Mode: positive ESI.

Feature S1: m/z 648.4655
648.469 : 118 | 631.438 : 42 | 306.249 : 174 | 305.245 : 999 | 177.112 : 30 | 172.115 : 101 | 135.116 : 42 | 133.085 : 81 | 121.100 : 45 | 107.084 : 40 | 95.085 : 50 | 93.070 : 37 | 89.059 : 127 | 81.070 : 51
Low-mass fragments fit 95.085 C7H11+, 89.059 C4H9O2+, 81.070 C6H9+. Retention time: 10.6 min.

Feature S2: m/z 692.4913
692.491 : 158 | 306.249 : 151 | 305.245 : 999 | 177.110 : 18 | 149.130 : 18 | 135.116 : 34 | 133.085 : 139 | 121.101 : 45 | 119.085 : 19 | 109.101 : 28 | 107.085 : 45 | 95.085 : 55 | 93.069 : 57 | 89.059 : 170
Low-mass fragments fit 95.085 C7H11+, 93.069 C7H9+, 89.059 C4H9O2+. Possible markers: 89.059 (polyethylene glycol unit). Retention time: 10.6 min.

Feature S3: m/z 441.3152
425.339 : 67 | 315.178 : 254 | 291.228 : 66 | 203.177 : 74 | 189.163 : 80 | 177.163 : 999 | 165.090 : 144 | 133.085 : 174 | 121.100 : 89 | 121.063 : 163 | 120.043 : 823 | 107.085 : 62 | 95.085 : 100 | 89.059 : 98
Ion C25H45O6+, likely [M+H]+ of C25H44O6; structure open. This scan alone may not settle the call. (p = 0.72). Retention time: 10.3 min.
Ranked candidates for C25H44O6 [M+H]+: CCCCCCC(C)(C)c1ccc(OCCOCCOCCOCCOCCO)cc1: 0.17; CCCCCCCCCc1ccc(OCCOCCOCCOCCOCCO)cc1: 0.16; something else: 0.67
Peak assignments: 315.178: C16H27O6+; 291.228: C19H31O2+; 203.177: C15H23+; 189.163: C14H21+; 177.163: C13H21+; 165.090: C10H13O2+; 121.100: C9H13+; 121.063: C8H9O+; 107.085: C8H11+; 95.085: C7H11+

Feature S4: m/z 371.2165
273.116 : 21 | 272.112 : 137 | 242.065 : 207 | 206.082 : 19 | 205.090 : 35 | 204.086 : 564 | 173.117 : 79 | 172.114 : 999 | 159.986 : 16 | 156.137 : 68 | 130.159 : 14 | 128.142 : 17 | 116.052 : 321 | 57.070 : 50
Low-mass fragments fit 57.070 C4H9+. Tentative formulas, best first: C19H35N2OS2+ (score 0.24, explains 80%). Retention time: 10.7 min.

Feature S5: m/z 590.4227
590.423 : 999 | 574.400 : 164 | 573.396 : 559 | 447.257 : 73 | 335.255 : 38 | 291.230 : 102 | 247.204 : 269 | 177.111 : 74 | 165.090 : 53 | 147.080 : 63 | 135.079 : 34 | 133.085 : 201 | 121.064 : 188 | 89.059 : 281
[M+NH4]+ of C31H56O9; a weak lead is CCCCCCCCCc1ccc(OCCOCCOCCOCCOCCOCCOCCOCCO)cc1 or something close to it. (p = 0.51). Retention time: 10.2 min.
Ranked candidates for C31H56O9 [M+NH4]+: CCCCCCC(C)(C)c1ccc(OCCOCCOCCOCCOCCOCCOCCOCCO)cc1: 0.19; CCCCCCCCCc1ccc(OCCOCCOCCOCCOCCOCCOCCOCCO)cc1: 0.18; something else: 0.63
Peak assignments: 590.423: precursor; 573.396: C31H57O9+; 447.257: C22H39O9+; 291.230: C19H31O2+; 247.204: C17H27O+; 165.090: C10H13O2+; 147.080: C10H11O+; 135.079: C9H11O+; 121.064: C8H9O+

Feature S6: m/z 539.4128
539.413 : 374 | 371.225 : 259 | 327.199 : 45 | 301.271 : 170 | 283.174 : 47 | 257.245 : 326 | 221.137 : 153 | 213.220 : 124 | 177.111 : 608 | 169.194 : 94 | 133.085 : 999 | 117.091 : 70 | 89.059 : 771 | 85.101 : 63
[M+H]+ of C28H58O9; a weak lead is Octaethylene glycol monododecyl ether, CCCCCCCCCCCCOCCOCCOCCOCCOCCOCCOCCOCCO or something close to it. Likely class: Organooxygen compounds. (p = 0.51). Retention time: 10.5 min.
Ranked candidates for C28H58O9 [M+H]+: Octaethylene glycol monododecyl ether, CCCCCCCCCCCCOCCOCCOCCOCCOCCOCCOCCOCCO: 0.51; something else: 0.49
Peak assignments: 539.413: precursor; 371.225: C16H35O9+; 327.199: C14H31O8+; 301.271: C18H37O3+; 283.174: C12H27O7+; 257.245: C16H33O2+; 221.137: C10H21O5+; 213.220: C14H29O+; 177.111: C8H17O4+; 169.194: C12H25+; 133.085: C6H13O3+; 117.091: C6H13O2+; 89.059: C4H9O2+; 85.101: C6H13+

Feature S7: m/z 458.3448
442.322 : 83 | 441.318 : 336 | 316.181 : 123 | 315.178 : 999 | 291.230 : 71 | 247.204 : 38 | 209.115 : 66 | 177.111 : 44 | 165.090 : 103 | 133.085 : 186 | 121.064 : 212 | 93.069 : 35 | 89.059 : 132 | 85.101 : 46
[M+NH4]+ of C25H44O6; a weak lead is CCCCCCC(C)(C)c1ccc(OCCOCCOCCOCCOCCO)cc1 or something close to it. Likely class: Benzene and substituted derivatives. (p = 0.52). Retention time: 10.3 min.
Ranked candidates for C25H44O6 [M+NH4]+: CCCCCCC(C)(C)c1ccc(OCCOCCOCCOCCOCCO)cc1: 0.40; CCCCCCCCCc1ccc(OCCOCCOCCOCCOCCO)cc1: 0.12; CCC(C)CCC(CC)c1ccc(OCCOCCOCCOCCOCCO)cc1: 0.03; something else: 0.45
Peak assignments: 441.318: C25H45O6+; 315.178: C16H27O6+; 209.115: C12H17O3+; 165.090: C10H13O2+; 121.064: C8H9O+; 85.101: C6H13+

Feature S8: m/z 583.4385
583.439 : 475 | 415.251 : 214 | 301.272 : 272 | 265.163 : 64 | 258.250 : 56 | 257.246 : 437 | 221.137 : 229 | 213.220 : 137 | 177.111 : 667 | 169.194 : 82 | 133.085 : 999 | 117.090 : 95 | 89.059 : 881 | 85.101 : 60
[M+H]+ of C30H62O10; a weak lead is Polidocanol, CCCCCCCCCCCCOCCOCCOCCOCCOCCOCCOCCOCCOCCO or something close to it. Likely class: Organooxygen compounds. (p = 0.58). Retention time: 10.5 min.
Ranked candidates for C30H62O10 [M+H]+: Polidocanol, CCCCCCCCCCCCOCCOCCOCCOCCOCCOCCOCCOCCOCCO: 0.58; something else: 0.42
Peak assignments: 583.439: precursor; 415.251: C18H39O10+; 301.272: C18H37O3+; 265.163: C12H25O6+; 257.246: C16H33O2+; 221.137: C10H21O5+; 213.220: C14H29O+; 177.111: C8H17O4+; 169.194: C12H25+; 133.085: C6H13O3+; 117.090: C6H13O2+; 89.059: C4H9O2+; 85.101: C6H13+

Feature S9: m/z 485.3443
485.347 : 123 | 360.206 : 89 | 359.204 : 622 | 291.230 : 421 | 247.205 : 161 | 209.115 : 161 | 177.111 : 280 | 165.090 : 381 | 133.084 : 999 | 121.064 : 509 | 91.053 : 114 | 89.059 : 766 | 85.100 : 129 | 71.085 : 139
[M+H]+ of C27H48O7; a weak lead is CCCCCCCCCc1ccc(OCCOCCOCCOCCOCCOCCO)cc1 or something close to it. Likely class: Phenol ethers. (p = 0.52). Retention time: 10.3 min.
Ranked candidates for C27H48O7 [M+H]+: CCCCCCCCCc1ccc(OCCOCCOCCOCCOCCOCCO)cc1: 0.32; CCCCCCC(C)(C)c1ccc(OCCOCCOCCOCCOCCOCCO)cc1: 0.12; CCC(C)CCC(CC)c1ccc(OCCOCCOCCOCCOCCOCCO)cc1: 0.04; something else: 0.52
Peak assignments: 485.347: precursor; 359.204: C18H31O7+; 291.230: C19H31O2+; 247.205: C17H27O+; 209.115: C12H17O3+; 165.090: C10H13O2+; 121.064: C8H9O+; 91.053: C7H7+; 85.100: C6H13+; 71.085: C5H11+

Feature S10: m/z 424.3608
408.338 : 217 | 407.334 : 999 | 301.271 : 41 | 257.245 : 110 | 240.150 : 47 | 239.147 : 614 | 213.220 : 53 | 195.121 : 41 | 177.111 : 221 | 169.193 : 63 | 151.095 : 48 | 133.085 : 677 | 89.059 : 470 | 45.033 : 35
Likely Laureth-5, CCCCCCCCCCCCOCCOCCOCCOCCOCCO or a close isomer (C22H46O6, [M+NH4]+). Likely class: Organooxygen compounds. (p = 0.79). Retention time: 10.6 min.
Ranked candidates for C22H46O6 [M+NH4]+: Laureth-5, CCCCCCCCCCCCOCCOCCOCCOCCOCCO: 0.79; something else: 0.21
Peak assignments: 407.334: C22H47O6+; 239.147: C10H23O6+; 213.220: C14H29O+; 195.121: C8H19O5+; 169.193: C12H25+; 151.095: C6H15O4+

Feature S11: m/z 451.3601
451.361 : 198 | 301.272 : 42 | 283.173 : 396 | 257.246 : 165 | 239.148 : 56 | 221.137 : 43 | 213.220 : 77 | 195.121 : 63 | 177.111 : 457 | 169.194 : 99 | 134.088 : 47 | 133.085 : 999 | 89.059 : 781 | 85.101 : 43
[M+H]+ of C24H50O7; a weak lead is Hexaethylene glycol monododecyl ether, CCCCCCCCCCCCOCCOCCOCCOCCOCCOCCO or something close to it. Likely class: Organooxygen compounds. (p = 0.55). Retention time: 10.5 min.
Ranked candidates for C24H50O7 [M+H]+: Hexaethylene glycol monododecyl ether, CCCCCCCCCCCCOCCOCCOCCOCCOCCOCCO: 0.55; something else: 0.45
Peak assignments: 451.361: precursor; 301.272: C18H37O3+; 283.173: C12H27O7+; 257.246: C16H33O2+; 239.148: C10H23O6+; 213.220: C14H29O+; 195.121: C8H19O5+; 169.194: C12H25+; 85.101: C6H13+

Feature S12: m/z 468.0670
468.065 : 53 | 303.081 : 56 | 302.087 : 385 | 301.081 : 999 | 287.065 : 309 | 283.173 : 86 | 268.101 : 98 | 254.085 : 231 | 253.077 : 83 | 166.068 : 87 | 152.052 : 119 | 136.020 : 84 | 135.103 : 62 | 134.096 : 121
Low-mass fragments fit 134.096 C9H12N+. Tentative formulas, best first: C18H18N3O10S+ (score 0.17, explains 93%). Retention time: 10.4 min.

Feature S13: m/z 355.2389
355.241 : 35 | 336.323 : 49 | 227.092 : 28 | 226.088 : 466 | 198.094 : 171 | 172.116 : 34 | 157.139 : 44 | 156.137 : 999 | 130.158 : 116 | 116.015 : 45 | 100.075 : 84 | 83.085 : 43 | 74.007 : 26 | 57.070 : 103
Tentative formulas, best first: C19H35N2O2S+ (score 0.55, explains 74%). If right, neutral C19H34N2O2S, [M+H]+. If C19H35N2O2S+: peaks explained: 226.088 C11H16NO2S+, 198.094 C10H16NOS+, 156.137 C9H18NO+, 130.158 C8H20N+, 116.015 C4H6NOS+, 100.075 C5H10NO+, 83.085 C6H11+, 57.070 C4H9+. Retention time: 10.3 min.

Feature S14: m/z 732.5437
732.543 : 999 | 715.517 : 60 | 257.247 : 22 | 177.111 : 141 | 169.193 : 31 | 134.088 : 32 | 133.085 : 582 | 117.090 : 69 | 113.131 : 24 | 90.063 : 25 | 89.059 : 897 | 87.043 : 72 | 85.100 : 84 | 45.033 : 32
[M+NH4]+ of C36H74O13; a weak lead is CCCCCCCCCCCCOCCOCCOCCOCCOCCOCCOCCOCCOCCOCCOCCOCCO or something close to it. Likely class: Organooxygen compounds. (p = 0.54). Retention time: 10.4 min.
Ranked candidates for C36H74O13 [M+NH4]+: CCCCCCCCCCCCOCCOCCOCCOCCOCCOCCOCCOCCOCCOCCOCCOCCO: 0.54; something else: 0.46
Peak assignments: 732.543: precursor; 715.517: C36H75O13+; 177.111: C8H17O4+; 133.085: C6H13O3+; 117.090: C6H13O2+; 89.059: C4H9O2+; 87.043: C4H7O2+; 85.100: C6H13+

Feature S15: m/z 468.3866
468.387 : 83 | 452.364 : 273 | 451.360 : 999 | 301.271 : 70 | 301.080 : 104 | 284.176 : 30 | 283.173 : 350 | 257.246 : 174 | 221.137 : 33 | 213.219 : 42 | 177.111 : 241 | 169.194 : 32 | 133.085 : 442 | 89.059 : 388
Likely Hexaethylene glycol monododecyl ether, CCCCCCCCCCCCOCCOCCOCCOCCOCCOCCO or a close isomer (C24H50O7, [M+NH4]+). Likely class: Organooxygen compounds. (p = 0.70). Retention time: 10.5 min.
Ranked candidates for C24H50O7 [M+NH4]+: Hexaethylene glycol monododecyl ether, CCCCCCCCCCCCOCCOCCOCCOCCOCCOCCO: 0.70; something else: 0.30
Peak assignments: 468.387: precursor; 451.360: C24H51O7+; 283.173: C12H27O7+; 257.246: C16H33O2+; 213.219: C14H29O+

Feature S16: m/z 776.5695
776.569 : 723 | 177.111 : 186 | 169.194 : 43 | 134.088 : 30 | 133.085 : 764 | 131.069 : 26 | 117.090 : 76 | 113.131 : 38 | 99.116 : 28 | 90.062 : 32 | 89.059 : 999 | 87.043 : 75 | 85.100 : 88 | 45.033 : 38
Best ion formula, uncertain: C38H82NO14+. Likely class: Organooxygen compounds. (p = 0.50). Retention time: 10.4 min.
Ranked candidates for C38H78O14 [M+NH4]+: CCCCCCCCCCCCOCCOCCOCCOCCOCCOCCOCCOCCOCCOCCOCCOCCOCCO: 0.42; something else: 0.58
Peak assignments: 776.569: precursor; 177.111: C8H17O4+; 169.194: C12H25+; 133.085: C6H13O3+; 117.090: C6H13O2+; 89.059: C4H9O2+; 87.043: C4H7O2+; 85.100: C6H13+

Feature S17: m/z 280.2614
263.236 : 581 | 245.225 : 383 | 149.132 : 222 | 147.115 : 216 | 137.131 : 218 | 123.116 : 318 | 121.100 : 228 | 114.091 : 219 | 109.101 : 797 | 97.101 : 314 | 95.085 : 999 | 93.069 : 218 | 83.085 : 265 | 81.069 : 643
Likely the lipid FA 18:2 amide (C18H33NO, [M+H]+). (p = 0.79). Retention time: 10.5 min.
Peak assignments: 263.236: C18H31O+; 245.225: C18H29+; 149.132: C11H17+; 147.115: C11H15+; 137.131: C10H17+; 123.116: C9H15+; 121.100: C9H13+; 114.091: C6H12NO+; 109.101: C8H13+; 97.101: C7H13+; 95.085: C7H11+; 93.069: C7H9+; 83.085: C6H11+; 81.069: C6H9+

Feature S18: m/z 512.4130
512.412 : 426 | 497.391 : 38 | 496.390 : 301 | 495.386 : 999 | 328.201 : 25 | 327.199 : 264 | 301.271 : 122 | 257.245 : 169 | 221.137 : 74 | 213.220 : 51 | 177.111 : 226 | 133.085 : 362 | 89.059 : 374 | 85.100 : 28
[M+NH4]+ of C26H54O8; a weak lead is Dodecylheptaglycol, CCCCCCCCCCCCOCCOCCOCCOCCOCCOCCOCCO or something close to it. Likely class: Organooxygen compounds. (p = 0.69). Retention time: 10.5 min.
Ranked candidates for C26H54O8 [M+NH4]+: Dodecylheptaglycol, CCCCCCCCCCCCOCCOCCOCCOCCOCCOCCOCCO: 0.69; something else: 0.31
Peak assignments: 512.412: precursor; 495.386: C26H55O8+; 327.199: C14H31O8+; 257.245: C16H33O2+; 221.137: C10H21O5+; 213.220: C14H29O+; 177.111: C8H17O4+; 133.085: C6H13O3+; 89.059: C4H9O2+

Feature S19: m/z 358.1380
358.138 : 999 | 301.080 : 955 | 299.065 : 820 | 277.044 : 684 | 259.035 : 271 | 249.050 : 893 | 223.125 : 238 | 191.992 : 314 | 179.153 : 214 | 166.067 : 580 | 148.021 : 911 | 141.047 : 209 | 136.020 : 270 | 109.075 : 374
Mass differences fit C3H9N to 299.065. Retention time: 10.2 min.

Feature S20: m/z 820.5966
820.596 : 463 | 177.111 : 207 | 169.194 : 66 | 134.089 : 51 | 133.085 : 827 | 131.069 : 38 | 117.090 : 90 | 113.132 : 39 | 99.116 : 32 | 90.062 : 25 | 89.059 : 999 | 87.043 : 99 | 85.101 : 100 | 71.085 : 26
Ion C40H86NO15+, likely [M+NH4]+ of C40H82O15; structure open. (p = 0.86). Retention time: 10.4 min.
Ranked candidates for C40H82O15 [M+NH4]+: CCCCCCCCCCCCOCCOCCOCCOCCOCCOCCOCCOCCOCCOCCOCCOCCOCCOCCO: 0.30; something else: 0.70
Peak assignments: 820.596: precursor; 177.111: C8H17O4+; 169.194: C12H25+; 133.085: C6H13O3+; 117.090: C6H13O2+; 89.059: C4H9O2+; 87.043: C4H7O2+; 85.101: C6H13+

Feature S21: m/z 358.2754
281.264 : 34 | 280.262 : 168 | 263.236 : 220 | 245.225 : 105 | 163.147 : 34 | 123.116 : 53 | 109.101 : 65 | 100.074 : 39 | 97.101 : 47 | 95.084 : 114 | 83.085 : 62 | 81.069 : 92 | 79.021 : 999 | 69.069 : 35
Tentative formulas, best first: C20H40NO2S+ (score 0.66, explains 90%). If right, neutral C20H39NO2S, [M+H]+. If C20H40NO2S+: peaks explained: 280.262 C18H34NO+, 263.236 C18H31O+, 245.225 C18H29+, 123.116 C9H15+, 109.101 C8H13+, 97.101 C7H13+, 95.084 C7H11+, 83.085 C6H11+, 81.069 C6H9+, 79.021 C2H7OS+. Retention time: 10.6 min.

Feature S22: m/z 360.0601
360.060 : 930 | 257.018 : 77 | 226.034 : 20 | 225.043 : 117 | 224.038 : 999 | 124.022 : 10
Best ion formula, uncertain: C20H14N3S2+. (p = 0.58). Retention time: 10.4 min.
Peak assignments: 360.060: precursor; 257.018: C13H9N2S2+

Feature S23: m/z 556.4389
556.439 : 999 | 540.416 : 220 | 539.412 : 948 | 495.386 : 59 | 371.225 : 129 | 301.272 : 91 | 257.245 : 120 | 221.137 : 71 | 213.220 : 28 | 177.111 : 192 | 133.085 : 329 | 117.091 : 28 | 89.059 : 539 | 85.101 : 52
[M+NH4]+ of C28H58O9; a weak lead is Octaethylene glycol monododecyl ether, CCCCCCCCCCCCOCCOCCOCCOCCOCCOCCOCCOCCO or something close to it. Likely class: Organooxygen compounds. (p = 0.64). Retention time: 10.5 min.
Ranked candidates for C28H58O9 [M+NH4]+: Octaethylene glycol monododecyl ether, CCCCCCCCCCCCOCCOCCOCCOCCOCCOCCOCCOCCO: 0.64; something else: 0.36
Peak assignments: 556.439: precursor; 539.412: C28H59O9+; 495.386: C26H55O8+; 371.225: C16H35O9+; 301.272: C18H37O3+; 257.245: C16H33O2+; 221.137: C10H21O5+; 177.111: C8H17O4+; 133.085: C6H13O3+; 89.059: C4H9O2+; 85.101: C6H13+

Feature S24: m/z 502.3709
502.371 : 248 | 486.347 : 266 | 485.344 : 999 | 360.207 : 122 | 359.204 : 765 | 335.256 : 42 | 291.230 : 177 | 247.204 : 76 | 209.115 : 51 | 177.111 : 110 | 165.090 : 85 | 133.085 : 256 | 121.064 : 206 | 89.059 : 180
Ion C27H52NO7+, likely [M+NH4]+ of C27H48O7; structure open. Likely class: Benzene and substituted derivatives. (p = 0.88). Retention time: 10.3 min.
Ranked candidates for C27H48O7 [M+NH4]+: CCCCCCC(C)(C)c1ccc(OCCOCCOCCOCCOCCOCCO)cc1: 0.13; CCCCCCCCCc1ccc(OCCOCCOCCOCCOCCOCCO)cc1: 0.12; something else: 0.75
Peak assignments: 502.371: precursor; 485.344: C27H49O7+; 359.204: C18H31O7+; 247.204: C17H27O+; 209.115: C12H17O3+; 165.090: C10H13O2+; 121.064: C8H9O+

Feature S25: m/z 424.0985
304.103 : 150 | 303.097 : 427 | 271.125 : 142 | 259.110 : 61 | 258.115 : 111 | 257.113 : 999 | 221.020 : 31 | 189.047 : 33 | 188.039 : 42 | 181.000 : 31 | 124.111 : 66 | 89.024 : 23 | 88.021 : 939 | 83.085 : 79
Low-mass fragments fit 124.111 C8H14N+, 83.085 C6H11+. Tentative formulas, best first: C14H22N3O10S+ (score 0.14, explains 100%). Retention time: 10.3 min.

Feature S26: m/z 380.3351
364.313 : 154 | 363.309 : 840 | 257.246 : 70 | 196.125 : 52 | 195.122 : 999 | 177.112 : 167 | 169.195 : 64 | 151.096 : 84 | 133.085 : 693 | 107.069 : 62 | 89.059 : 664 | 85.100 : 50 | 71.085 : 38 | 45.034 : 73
Likely 3,6,9,12-Tetraoxatetracosan-1-ol, CCCCCCCCCCCCOCCOCCOCCOCCO or a close isomer (C20H42O5, [M+NH4]+). Likely class: Organooxygen compounds. (p = 0.81). Retention time: 10.6 min.
Ranked candidates for C20H42O5 [M+NH4]+: 3,6,9,12-Tetraoxatetracosan-1-ol, CCCCCCCCCCCCOCCOCCOCCOCCO: 0.81; 2-[2-[2-[2-(3-methylundecoxy)ethoxy]ethoxy]ethoxy]ethanol, CCCCCCCCC(C)CCOCCOCCOCCOCCO: 0.06; something else: 0.13
Peak assignments: 363.309: C20H43O5+; 195.122: C8H19O5+; 169.195: C12H25+; 151.096: C6H15O4+; 107.069: C4H11O3+; 85.100: C6H13+; 45.034: C2H5O+

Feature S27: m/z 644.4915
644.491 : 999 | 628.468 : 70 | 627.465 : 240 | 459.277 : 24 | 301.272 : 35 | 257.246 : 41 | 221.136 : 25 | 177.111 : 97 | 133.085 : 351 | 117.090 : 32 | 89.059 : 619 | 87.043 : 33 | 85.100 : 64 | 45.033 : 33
[M+NH4]+ of C32H66O11; a weak lead is CCCCCCCCCCCCOCCOCCOCCOCCOCCOCCOCCOCCOCCOCCO or something close to it. Likely class: Organooxygen compounds. (p = 0.50). Retention time: 10.5 min.
Ranked candidates for C32H66O11 [M+NH4]+: CCCCCCCCCCCCOCCOCCOCCOCCOCCOCCOCCOCCOCCOCCO: 0.50; something else: 0.50
Peak assignments: 644.491: precursor; 627.465: C32H67O11+; 301.272: C18H37O3+; 257.246: C16H33O2+; 221.136: C10H21O5+; 177.111: C8H17O4+; 133.085: C6H13O3+; 117.090: C6H13O2+; 89.059: C4H9O2+; 87.043: C4H7O2+; 85.100: C6H13+; 45.033: C2H5O+

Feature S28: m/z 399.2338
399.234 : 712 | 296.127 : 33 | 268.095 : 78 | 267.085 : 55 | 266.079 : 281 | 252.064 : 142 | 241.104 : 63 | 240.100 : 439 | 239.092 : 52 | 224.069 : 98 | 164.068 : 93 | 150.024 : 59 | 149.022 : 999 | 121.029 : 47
Likely Diethylamino hydroxybenzoyl hexyl benzoate, CCCCCCOC(=O)c1ccccc1C(=O)c1ccc(N(CC)CC)cc1O or a close isomer (C24H31NO4, [M+H]+). What was isolated is the M+1 isotope of that ion. (p = 0.74). Retention time: 10.6 min.

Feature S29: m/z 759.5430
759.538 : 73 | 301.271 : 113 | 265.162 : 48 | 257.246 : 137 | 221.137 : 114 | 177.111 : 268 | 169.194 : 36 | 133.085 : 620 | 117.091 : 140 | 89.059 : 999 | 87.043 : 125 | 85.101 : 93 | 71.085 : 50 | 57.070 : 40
Best ion formula, uncertain: C38H79O14+. Likely class: Organooxygen compounds. (p = 0.81). Retention time: 10.4 min.
Peak assignments: 759.538: precursor; 301.271: C18H37O3+; 265.162: C12H25O6+; 257.246: C16H33O2+; 221.137: C10H21O5+; 177.111: C8H17O4+; 133.085: C6H13O3+; 117.091: C6H13O2+; 89.059: C4H9O2+; 87.043: C4H7O2+; 85.101: C6H13+; 71.085: C5H11+; 57.070: C4H9+

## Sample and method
MS platform: ESI-qQTOF Impact II
Medium: A1 medium
Run type: medium control
Title: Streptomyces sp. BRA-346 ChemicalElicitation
